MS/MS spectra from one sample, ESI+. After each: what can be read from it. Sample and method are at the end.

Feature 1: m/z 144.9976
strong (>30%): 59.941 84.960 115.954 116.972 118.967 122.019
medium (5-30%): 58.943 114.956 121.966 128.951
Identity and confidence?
Likely inorganic or metal-containing ion. RT 0.3 min.

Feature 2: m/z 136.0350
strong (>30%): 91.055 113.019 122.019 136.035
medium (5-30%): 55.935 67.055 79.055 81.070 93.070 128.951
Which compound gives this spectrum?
By mass alone: 91.055 C7H7+. Possible markers: 91.055 (benzyl or tropylium). RT 0.3 min.

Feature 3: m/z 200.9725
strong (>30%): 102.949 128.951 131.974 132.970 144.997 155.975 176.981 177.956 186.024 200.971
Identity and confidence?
Likely inorganic or metal-containing ion. RT 0.3 min.

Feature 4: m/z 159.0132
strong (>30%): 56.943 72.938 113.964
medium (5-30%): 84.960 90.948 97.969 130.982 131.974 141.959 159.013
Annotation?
Likely inorganic or metal-containing ion. RT 0.3 min.

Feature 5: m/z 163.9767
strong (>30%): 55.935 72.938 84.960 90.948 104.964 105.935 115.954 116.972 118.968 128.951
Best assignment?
Likely inorganic or metal-containing ion. RT 0.3 min.

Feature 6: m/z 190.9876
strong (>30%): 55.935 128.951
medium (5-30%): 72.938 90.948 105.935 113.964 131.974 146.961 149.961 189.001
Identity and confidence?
Likely inorganic or metal-containing ion. RT 0.3 min.

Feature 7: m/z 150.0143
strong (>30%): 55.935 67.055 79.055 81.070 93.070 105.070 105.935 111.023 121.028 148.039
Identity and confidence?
Not annotated. RT 0.3 min.

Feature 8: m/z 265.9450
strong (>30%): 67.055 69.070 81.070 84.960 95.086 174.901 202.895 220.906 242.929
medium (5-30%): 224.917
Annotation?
Not annotated. RT 0.3 min.

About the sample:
Acquired on: Q Exactive
Sample: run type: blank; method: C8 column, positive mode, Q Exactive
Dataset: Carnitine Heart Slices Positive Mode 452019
